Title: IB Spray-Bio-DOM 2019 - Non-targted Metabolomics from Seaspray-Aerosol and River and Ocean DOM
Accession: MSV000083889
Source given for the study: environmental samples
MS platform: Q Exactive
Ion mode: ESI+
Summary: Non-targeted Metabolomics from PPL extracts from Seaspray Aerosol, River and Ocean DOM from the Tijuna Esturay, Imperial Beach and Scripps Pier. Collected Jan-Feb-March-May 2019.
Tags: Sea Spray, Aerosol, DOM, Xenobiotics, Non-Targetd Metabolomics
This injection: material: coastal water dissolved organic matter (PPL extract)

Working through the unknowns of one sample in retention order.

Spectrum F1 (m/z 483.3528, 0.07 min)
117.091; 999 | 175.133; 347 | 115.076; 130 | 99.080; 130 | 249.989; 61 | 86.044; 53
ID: [M+H]+ of C24H50O9; best candidate, uncertain: PPG (8), CC(O)COC(C)COC(C)COC(C)COC(C)COC(C)COC(C)COC(C)CO. (p = 0.62).
Fragment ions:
m/z 99.080 C6H11O+
m/z 115.076 C6H11O2+
m/z 117.091 C6H13O2+
m/z 175.133 C9H19O3+
Structure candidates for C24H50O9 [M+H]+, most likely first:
PPG (8), CC(O)COC(C)COC(C)COC(C)COC(C)COC(C)COC(C)COC(C)CO: 62%
CC(O)COC(C)COC(C)COC(C)COCC(C)OCC(C)OCC(C)OCC(C)O: 6%
OCCCOCCCOCCCOCCCOCCCOCCCOCCCOCCCO: 6%
none of these: 26%

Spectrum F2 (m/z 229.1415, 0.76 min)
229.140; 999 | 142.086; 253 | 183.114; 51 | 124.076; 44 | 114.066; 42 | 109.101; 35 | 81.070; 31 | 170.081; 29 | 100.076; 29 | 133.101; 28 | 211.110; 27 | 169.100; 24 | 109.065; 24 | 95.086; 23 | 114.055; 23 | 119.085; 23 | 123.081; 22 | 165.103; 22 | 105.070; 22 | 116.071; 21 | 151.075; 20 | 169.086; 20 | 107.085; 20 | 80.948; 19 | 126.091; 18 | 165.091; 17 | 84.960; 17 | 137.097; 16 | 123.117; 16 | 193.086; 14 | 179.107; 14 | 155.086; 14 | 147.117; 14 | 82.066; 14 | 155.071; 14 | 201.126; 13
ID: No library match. No formula scored well. By mass alone: 170.081 C8H12NO3+, 155.071 C8H11O3+, 114.066 C4H8N3O+, 107.085 C8H11+, 82.066 C5H8N+.

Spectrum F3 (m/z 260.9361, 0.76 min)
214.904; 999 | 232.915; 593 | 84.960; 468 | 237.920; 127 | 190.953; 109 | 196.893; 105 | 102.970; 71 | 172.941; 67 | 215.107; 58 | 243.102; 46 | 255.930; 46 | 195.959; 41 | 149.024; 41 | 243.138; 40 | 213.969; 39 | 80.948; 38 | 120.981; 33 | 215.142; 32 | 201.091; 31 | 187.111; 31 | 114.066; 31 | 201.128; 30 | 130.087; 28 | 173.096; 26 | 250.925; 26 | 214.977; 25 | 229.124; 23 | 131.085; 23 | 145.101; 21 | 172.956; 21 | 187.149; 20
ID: Reads as inorganic or metal-containing ion. (p = 0.80)

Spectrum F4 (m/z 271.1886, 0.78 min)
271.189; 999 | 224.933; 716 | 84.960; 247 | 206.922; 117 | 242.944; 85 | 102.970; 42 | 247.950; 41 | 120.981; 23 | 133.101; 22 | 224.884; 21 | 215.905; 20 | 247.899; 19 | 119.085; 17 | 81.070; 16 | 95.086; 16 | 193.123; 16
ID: Best ion formula, uncertain: C13H28NaO4+. This ion alone may not settle the call. Some main peaks are unassigned, so the spectrum may be mixed.

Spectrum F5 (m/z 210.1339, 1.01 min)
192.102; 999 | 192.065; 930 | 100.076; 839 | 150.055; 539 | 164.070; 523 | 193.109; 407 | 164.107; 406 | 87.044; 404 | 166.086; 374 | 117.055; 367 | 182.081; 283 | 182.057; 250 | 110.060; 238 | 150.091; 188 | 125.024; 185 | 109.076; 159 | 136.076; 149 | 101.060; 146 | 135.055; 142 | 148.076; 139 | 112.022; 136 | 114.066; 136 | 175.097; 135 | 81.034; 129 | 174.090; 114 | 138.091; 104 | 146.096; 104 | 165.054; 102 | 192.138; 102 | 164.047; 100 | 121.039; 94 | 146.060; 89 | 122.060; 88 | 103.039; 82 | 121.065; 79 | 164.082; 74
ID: Best ion formula, uncertain: C8H20NO5+. This ion alone may not settle the call.

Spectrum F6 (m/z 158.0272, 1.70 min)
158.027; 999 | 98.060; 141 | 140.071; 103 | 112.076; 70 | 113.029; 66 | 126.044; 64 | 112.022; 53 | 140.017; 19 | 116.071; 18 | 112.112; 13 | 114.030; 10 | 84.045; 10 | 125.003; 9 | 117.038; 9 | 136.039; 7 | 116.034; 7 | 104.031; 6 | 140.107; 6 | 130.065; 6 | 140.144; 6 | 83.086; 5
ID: Best ion formula, uncertain: C6H8NO2S+. (p = 0.66).
Fragment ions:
m/z 84.045 C4H6NO+
m/z 98.060 C5H8NO+
m/z 112.022 C5H6NS+
m/z 140.017 C6H6NOS+
m/z 158.027 precursor
Structure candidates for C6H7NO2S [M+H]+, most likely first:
Cc1ncsc1CC(=O)O: 21%
none of these: 79%

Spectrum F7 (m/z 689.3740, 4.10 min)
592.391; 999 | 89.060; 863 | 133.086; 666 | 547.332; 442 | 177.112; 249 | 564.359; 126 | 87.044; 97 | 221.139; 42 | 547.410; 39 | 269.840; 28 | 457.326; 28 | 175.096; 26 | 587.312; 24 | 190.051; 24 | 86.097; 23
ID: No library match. No formula scored well. By mass alone: 89.060 C4H9O2+, 87.044 C4H7O2+. Often a marker: 89.060 (polyethylene glycol unit); isomers are possible.

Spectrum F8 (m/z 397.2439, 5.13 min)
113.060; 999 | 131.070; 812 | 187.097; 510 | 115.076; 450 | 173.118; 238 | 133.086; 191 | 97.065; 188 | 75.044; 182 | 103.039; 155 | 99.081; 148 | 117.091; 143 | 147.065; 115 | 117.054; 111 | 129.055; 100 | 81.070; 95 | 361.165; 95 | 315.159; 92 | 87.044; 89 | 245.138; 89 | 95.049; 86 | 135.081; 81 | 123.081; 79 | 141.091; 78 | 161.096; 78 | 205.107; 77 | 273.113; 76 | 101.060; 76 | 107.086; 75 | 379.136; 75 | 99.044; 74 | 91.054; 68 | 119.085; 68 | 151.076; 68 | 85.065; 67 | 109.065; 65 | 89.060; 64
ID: Best ion formula, uncertain: C18H37O9+. This ion alone may not settle the call. (p = 0.50).
Fragment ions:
m/z 75.044 C3H7O2+
m/z 81.070 C6H9+
m/z 85.065 C5H9O+
m/z 87.044 C4H7O2+
m/z 89.060 C4H9O2+
m/z 91.054 C7H7+
m/z 95.049 C6H7O+
m/z 97.065 C6H9O+
m/z 99.044 C5H7O2+
m/z 99.081 C6H11O+
m/z 101.060 C5H9O2+
m/z 103.039 C4H7O3+
m/z 107.086 C8H11+
m/z 109.065 C7H9O+
m/z 113.060 C6H9O2+
m/z 115.076 C6H11O2+
m/z 117.054 C5H9O3+
m/z 117.091 C6H13O2+
m/z 119.085 C9H11+
m/z 123.081 C8H11O+
m/z 129.055 C6H9O3+
m/z 131.070 C6H11O3+
m/z 135.081 C9H11O+
m/z 141.091 C8H13O2+
m/z 147.065 C6H11O4+
m/z 151.076 C9H11O2+
m/z 161.096 C11H13O+
m/z 173.118 C9H17O3+
m/z 187.097 C9H15O4+
m/z 205.107 C9H17O5+

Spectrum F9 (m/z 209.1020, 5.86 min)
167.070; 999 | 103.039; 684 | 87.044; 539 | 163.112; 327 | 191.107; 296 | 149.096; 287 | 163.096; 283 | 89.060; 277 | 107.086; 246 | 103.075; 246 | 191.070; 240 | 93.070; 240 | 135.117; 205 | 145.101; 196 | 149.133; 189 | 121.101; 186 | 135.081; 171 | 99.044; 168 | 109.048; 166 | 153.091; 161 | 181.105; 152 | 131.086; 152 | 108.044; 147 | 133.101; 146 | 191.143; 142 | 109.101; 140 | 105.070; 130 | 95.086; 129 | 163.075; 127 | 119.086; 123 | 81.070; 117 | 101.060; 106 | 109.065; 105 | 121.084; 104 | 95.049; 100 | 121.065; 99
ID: Best ion formula, uncertain: C8H17O6+.

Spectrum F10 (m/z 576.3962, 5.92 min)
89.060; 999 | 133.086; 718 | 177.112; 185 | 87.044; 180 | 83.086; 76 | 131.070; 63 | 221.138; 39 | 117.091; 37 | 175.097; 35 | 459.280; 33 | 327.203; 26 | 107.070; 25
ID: Best ion formula, uncertain: C26H58NO12+. (p = 0.51).
Fragment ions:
m/z 83.086 C6H11+
m/z 87.044 C4H7O2+
m/z 89.060 C4H9O2+
m/z 131.070 C6H11O3+
m/z 177.112 C8H17O4+

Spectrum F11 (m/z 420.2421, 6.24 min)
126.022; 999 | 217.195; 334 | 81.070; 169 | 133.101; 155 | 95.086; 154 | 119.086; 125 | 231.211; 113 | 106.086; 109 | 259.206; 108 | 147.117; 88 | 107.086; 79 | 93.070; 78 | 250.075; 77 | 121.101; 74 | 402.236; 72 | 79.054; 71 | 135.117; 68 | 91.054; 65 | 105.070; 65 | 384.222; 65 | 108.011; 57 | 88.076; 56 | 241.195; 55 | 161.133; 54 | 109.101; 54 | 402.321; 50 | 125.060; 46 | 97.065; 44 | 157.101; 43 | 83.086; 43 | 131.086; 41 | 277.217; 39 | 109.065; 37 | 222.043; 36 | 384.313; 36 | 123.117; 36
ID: Likely formula C20H37NO6S ([M+H]+, ion C20H38NO6S+). (p = 0.78).
Fragment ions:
m/z 79.054 C6H7+
m/z 81.070 C6H9+
m/z 83.086 C6H11+
m/z 88.076 C4H10NO+
m/z 91.054 C7H7+
m/z 93.070 C7H9+
m/z 95.086 C7H11+
m/z 97.065 C6H9O+
m/z 105.070 C8H9+
m/z 106.086 C4H12NO2+
m/z 107.086 C8H11+
m/z 108.011 C2H6NO2S+
m/z 109.101 C8H13+
m/z 119.086 C9H11+
m/z 121.101 C9H13+
m/z 125.060 C7H9O2+
m/z 126.022 C2H8NO3S+
m/z 131.086 C10H11+
m/z 135.117 C10H15+
m/z 147.117 C11H15+
m/z 157.101 C12H13+
m/z 161.133 C12H17+
m/z 217.195 C16H25+
m/z 231.211 C17H27+
m/z 241.195 C18H25+
m/z 250.075 C9H16NO5S+
m/z 259.206 C18H27O+
m/z 384.222 C20H34NO4S+

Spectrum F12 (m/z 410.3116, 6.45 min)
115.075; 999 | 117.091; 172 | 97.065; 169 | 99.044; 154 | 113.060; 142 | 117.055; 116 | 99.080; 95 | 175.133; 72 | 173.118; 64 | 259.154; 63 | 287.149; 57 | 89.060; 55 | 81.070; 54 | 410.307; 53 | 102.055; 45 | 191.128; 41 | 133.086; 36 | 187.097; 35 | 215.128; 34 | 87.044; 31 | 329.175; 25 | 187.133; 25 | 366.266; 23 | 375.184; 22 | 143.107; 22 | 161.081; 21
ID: Best ion formula, uncertain: C20H44NO7+. This ion alone may not settle the call. (p = 0.65).
Fragment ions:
m/z 81.070 C6H9+
m/z 89.060 C4H9O2+
m/z 97.065 C6H9O+
m/z 99.044 C5H7O2+
m/z 99.080 C6H11O+
m/z 102.055 C4H8NO2+
m/z 113.060 C6H9O2+
m/z 115.075 C6H11O2+
m/z 117.055 C5H9O3+
m/z 117.091 C6H13O2+
m/z 173.118 C9H17O3+
m/z 175.133 C9H19O3+
m/z 191.128 C9H19O4+
m/z 410.307 precursor

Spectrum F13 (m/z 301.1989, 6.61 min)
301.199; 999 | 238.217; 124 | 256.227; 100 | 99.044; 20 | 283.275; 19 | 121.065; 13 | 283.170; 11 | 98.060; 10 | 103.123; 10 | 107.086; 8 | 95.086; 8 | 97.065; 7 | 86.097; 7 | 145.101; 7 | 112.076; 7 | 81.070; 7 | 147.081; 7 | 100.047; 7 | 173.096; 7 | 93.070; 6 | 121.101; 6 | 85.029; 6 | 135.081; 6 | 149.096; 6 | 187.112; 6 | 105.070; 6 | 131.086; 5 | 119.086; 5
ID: The ion is C14H30NaO5+. This ion alone may not settle the call.

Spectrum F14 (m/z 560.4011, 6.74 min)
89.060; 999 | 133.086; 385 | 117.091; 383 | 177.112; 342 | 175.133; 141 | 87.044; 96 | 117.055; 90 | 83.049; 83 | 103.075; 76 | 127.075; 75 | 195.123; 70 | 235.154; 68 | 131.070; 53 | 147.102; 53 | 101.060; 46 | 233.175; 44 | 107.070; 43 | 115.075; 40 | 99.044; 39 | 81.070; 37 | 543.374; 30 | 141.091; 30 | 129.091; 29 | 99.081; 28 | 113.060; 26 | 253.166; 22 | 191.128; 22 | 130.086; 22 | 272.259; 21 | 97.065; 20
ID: Likely formula C26H54O11 ([M+NH4]+, ion C26H58NO11+). (p = 0.75).
Fragment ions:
m/z 83.049 C5H7O+
m/z 87.044 C4H7O2+
m/z 89.060 C4H9O2+
m/z 101.060 C5H9O2+
m/z 103.075 C5H11O2+
m/z 107.070 C4H11O3+
m/z 117.055 C5H9O3+
m/z 117.091 C6H13O2+
m/z 127.075 C7H11O2+
m/z 131.070 C6H11O3+
m/z 147.102 C7H15O3+
m/z 175.133 C9H19O3+
m/z 177.112 C8H17O4+
m/z 195.123 C8H19O5+
m/z 233.175 C12H25O4+
m/z 235.154 C11H23O5+
Structure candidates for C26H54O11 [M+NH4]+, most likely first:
CC(CO)OCC(C)OCC(C)OCC(C)OCC(C)OCC(C)OCCOCCOCCOCCO (in silico): 12%
CC(O)COC(C)COC(C)COC(C)COC(C)COC(C)COCCOCCOCCOCCO (in silico): 4%
none of these: 84%

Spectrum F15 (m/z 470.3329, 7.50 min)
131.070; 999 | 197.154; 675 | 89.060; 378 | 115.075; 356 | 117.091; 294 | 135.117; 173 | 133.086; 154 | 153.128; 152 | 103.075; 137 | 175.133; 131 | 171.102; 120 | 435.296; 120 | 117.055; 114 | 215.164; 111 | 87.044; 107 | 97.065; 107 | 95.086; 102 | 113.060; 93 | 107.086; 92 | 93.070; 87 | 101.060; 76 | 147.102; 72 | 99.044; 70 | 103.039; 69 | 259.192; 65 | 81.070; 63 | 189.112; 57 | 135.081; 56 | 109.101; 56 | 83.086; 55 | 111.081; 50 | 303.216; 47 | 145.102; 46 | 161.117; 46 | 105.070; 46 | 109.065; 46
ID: Likely formula C22H44O9 ([M+NH4]+, ion C22H48NO9+). This scan alone may not settle the call. (p = 0.92).
Fragment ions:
m/z 81.070 C6H9+
m/z 83.086 C6H11+
m/z 87.044 C4H7O2+
m/z 89.060 C4H9O2+
m/z 93.070 C7H9+
m/z 95.086 C7H11+
m/z 97.065 C6H9O+
m/z 99.044 C5H7O2+
m/z 101.060 C5H9O2+
m/z 103.039 C4H7O3+
m/z 103.075 C5H11O2+
m/z 105.070 C8H9+
m/z 107.086 C8H11+
m/z 109.065 C7H9O+
m/z 109.101 C8H13+
m/z 111.081 C7H11O+
m/z 113.060 C6H9O2+
m/z 115.075 C6H11O2+
m/z 117.055 C5H9O3+
m/z 117.091 C6H13O2+
m/z 131.070 C6H11O3+
m/z 135.081 C9H11O+
m/z 135.117 C10H15+
m/z 145.102 C11H13+
m/z 147.102 C7H15O3+
m/z 153.128 C10H17O+
m/z 161.117 C8H17O3+
m/z 171.102 C9H15O3+
m/z 175.133 C9H19O3+
m/z 189.112 C9H17O4+
m/z 197.154 C12H21O2+
m/z 215.164 C12H23O3+
m/z 435.296 C22H43O8+
Structure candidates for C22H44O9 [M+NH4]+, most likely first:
O=C(CCCCCCCCCO)OCCOCCOCCOCCOCCOCCO (in silico): 11%
none of these: 89%

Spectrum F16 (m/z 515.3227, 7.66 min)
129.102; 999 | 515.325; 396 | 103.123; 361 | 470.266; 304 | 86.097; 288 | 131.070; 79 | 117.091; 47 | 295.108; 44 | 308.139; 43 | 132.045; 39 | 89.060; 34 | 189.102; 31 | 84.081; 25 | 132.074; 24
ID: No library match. No formula scored well. Losses from the precursor: C2H7N to 470.266. By mass alone: 131.070 C6H11O3+, 129.102 C6H13N2O+, 103.123 C5H15N2+, 86.097 C5H12N+. Often a marker: 86.097 (leucine or isoleucine immonium); isomers are possible.
